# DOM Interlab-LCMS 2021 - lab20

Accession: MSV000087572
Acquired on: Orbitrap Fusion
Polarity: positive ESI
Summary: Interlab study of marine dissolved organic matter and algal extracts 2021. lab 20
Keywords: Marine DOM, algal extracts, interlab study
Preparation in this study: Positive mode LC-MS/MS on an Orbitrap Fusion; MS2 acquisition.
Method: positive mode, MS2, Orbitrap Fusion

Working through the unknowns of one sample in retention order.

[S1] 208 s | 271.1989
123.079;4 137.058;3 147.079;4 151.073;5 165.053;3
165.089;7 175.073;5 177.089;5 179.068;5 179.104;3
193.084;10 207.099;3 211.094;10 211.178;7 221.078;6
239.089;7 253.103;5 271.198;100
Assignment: Losses from the precursor: C2H4O2 to 211.178. Tentative composition C14H27N2O3+. The call may need more than this one scan.

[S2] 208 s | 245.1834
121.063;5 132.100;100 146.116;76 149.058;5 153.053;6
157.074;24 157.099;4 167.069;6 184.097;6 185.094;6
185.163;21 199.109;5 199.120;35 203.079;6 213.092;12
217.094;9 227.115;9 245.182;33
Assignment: Losses from the precursor: C2H4O2 to 185.163. Ion C12H25N2O3+, likely [M+H]+ of C12H24N2O3; structure open. Likely class: Carboxylic acids and derivatives.

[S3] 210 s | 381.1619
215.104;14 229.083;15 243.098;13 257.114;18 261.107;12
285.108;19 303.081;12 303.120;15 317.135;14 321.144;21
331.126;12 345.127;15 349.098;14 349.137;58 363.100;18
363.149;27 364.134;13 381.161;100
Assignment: Losses from the precursor: NH3 to 364.134. Tentative composition C18H25N2O7+. A better scan would help confirm this.
